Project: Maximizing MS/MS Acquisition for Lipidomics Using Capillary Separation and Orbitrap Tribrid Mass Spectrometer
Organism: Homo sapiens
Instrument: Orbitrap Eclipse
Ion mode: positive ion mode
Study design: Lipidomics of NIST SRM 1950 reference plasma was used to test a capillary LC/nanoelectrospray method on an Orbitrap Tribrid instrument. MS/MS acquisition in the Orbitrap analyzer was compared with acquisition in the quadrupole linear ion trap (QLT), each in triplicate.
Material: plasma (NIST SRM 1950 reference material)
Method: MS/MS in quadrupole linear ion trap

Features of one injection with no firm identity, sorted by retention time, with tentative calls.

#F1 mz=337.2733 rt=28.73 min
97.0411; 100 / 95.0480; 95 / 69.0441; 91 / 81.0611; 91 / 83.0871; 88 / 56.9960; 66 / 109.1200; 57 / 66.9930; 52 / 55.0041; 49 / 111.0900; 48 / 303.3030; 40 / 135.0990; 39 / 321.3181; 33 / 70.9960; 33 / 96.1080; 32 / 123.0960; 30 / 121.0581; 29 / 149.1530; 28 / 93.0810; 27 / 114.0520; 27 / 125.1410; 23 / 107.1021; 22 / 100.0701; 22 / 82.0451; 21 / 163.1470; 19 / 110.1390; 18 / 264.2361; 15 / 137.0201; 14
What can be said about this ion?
Composition C21H37O3+; not identified further. A better scan would help confirm this. Much of the strong signal is not assigned to this ion.

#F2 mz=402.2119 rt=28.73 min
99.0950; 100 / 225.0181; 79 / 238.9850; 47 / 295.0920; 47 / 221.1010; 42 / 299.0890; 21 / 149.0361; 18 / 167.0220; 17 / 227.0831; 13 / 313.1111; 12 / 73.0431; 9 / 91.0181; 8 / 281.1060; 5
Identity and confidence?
Reads as siloxane background ion. A better scan would help confirm this.

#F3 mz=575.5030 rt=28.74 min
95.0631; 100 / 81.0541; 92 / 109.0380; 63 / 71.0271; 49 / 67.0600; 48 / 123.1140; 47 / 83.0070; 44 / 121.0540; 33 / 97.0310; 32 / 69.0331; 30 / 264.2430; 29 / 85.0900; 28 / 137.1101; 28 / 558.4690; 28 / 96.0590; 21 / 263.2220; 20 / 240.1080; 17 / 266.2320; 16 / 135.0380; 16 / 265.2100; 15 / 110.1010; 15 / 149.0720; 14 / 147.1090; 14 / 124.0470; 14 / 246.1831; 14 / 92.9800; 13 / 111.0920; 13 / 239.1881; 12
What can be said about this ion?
Composition C37H67O4+; not identified further. A better scan would help confirm this. Much of the strong signal is not assigned to this ion.

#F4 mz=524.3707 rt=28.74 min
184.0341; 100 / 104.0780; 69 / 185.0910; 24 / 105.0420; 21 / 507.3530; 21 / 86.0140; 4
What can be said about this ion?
Composition C26H55NO7P+; not identified further. A better scan would help confirm this. Much of the strong signal is not assigned to this ion.

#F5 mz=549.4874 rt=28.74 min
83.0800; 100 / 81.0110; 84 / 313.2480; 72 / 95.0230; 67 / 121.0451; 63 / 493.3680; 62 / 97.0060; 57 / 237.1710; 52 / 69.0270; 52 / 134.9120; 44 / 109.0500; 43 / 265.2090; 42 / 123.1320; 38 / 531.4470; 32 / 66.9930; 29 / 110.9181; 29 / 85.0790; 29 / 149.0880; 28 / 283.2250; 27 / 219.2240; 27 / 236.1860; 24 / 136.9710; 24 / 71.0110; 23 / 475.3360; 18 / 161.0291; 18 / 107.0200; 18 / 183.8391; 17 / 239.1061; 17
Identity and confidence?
Ion formula probably C35H65O4+. A better scan would help confirm this.

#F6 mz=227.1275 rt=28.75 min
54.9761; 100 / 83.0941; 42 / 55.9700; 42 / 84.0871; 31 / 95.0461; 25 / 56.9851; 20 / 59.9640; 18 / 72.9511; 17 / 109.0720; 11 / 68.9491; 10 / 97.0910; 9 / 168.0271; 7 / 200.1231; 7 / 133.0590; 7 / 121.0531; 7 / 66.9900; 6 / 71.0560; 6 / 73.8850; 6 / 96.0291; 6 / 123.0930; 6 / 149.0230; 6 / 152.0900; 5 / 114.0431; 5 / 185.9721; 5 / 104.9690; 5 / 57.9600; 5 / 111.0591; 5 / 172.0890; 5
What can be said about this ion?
Composition C12H19O4+; not identified further. A better scan would help confirm this. Much of the strong signal is not assigned to this ion.

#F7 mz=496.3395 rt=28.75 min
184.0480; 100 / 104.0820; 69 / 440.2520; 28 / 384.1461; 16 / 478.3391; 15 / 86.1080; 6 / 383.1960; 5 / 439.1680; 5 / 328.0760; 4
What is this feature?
Composition C24H51NO7P+; not identified further. A better scan would help confirm this.

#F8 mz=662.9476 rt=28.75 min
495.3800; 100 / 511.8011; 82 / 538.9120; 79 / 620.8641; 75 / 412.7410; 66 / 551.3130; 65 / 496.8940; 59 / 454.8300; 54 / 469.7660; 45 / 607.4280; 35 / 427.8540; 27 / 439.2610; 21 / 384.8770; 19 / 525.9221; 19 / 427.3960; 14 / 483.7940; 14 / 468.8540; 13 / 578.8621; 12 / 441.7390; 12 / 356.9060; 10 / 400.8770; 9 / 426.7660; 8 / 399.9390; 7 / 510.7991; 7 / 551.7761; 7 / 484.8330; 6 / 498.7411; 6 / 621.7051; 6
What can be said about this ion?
Reads as inorganic or metal-containing ion.

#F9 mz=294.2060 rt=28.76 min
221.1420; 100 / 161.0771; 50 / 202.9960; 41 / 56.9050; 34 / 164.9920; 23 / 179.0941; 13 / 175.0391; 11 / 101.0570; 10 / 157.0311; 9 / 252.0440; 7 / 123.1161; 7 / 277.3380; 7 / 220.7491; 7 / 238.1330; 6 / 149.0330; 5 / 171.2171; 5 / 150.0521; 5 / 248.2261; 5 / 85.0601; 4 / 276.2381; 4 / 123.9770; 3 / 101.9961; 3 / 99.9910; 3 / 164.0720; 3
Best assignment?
Ion formula probably C17H28NO3+. A better scan would help confirm this. Much of the strong signal is not assigned to this ion.

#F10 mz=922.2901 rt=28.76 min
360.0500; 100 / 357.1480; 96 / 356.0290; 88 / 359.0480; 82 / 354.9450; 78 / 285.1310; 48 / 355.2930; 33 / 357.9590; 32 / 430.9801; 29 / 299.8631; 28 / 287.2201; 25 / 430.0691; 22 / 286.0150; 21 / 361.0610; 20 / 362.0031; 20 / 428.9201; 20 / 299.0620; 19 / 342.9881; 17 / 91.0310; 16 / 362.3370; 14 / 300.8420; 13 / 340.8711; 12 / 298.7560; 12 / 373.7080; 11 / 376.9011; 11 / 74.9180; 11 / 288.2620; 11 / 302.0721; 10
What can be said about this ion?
Reads as siloxane background ion. A better scan would help confirm this.

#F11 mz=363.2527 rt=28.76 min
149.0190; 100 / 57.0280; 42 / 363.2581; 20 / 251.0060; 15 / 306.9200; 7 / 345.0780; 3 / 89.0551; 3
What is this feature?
Ion formula probably C22H35O4+. Much of the strong signal is not assigned to this ion.

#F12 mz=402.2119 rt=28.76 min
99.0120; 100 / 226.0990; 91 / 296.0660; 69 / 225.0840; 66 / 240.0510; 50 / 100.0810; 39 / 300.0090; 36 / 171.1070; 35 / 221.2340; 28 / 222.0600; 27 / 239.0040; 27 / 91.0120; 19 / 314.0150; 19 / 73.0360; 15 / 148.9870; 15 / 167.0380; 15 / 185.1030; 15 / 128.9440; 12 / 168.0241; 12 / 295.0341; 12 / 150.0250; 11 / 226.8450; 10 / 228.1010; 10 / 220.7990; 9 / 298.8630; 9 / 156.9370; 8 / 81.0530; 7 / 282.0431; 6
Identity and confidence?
Reads as siloxane background ion. A better scan would help confirm this.

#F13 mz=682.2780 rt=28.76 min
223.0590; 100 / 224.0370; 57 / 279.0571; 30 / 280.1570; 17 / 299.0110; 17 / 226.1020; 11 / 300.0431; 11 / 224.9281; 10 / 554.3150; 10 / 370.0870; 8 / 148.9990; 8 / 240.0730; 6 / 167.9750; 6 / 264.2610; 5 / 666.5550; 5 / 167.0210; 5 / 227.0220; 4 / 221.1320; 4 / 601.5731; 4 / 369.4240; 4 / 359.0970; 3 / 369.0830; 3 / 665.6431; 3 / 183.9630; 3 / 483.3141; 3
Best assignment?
Reads as siloxane background ion. A better scan would help confirm this.

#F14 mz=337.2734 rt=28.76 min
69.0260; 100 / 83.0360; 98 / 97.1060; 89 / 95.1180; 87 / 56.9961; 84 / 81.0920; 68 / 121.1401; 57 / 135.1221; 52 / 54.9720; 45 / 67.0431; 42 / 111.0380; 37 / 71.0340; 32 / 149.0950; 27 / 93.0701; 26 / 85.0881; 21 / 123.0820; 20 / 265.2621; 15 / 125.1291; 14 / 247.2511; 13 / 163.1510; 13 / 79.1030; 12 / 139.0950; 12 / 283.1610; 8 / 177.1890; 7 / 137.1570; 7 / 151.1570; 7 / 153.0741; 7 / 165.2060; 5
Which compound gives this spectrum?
Ion formula probably C21H37O3+. A better scan would help confirm this. Much of the strong signal is not assigned to this ion.

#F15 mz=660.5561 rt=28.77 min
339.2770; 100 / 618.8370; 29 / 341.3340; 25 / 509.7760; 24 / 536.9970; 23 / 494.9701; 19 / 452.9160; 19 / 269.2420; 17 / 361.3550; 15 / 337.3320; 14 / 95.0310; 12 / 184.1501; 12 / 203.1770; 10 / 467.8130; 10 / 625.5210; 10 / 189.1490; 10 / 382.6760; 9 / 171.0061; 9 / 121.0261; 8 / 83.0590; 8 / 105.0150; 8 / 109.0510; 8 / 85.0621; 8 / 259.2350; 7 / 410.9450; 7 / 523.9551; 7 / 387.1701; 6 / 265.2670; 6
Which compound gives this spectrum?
Ion formula probably C41H74NO5+. Much of the strong signal is not assigned to this ion.

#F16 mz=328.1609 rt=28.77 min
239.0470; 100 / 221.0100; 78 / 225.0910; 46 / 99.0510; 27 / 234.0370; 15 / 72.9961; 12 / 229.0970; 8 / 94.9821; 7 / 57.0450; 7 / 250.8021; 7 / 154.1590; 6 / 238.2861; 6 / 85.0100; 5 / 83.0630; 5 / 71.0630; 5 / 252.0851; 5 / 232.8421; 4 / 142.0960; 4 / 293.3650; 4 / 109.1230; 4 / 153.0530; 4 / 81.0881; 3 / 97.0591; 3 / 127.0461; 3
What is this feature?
No confident formula. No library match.

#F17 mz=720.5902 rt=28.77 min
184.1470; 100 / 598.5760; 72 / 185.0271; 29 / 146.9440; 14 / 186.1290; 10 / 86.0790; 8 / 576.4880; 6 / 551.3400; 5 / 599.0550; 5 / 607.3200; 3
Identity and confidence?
Composition C40H83NO7P+; not identified further. A better scan would help confirm this.

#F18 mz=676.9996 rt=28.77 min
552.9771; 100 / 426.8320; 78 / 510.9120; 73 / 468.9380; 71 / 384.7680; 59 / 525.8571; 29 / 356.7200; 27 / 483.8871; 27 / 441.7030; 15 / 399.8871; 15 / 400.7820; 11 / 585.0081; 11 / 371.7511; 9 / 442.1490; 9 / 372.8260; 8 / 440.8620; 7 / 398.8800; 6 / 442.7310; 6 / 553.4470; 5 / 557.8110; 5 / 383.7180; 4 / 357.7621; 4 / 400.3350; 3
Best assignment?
Reads as inorganic or metal-containing ion.

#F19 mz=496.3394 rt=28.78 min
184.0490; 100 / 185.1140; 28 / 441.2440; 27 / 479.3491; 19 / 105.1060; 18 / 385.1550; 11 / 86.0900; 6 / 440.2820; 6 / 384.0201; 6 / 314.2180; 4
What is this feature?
Composition C24H51NO7P+; not identified further. A better scan would help confirm this. Much of the strong signal is not assigned to this ion.
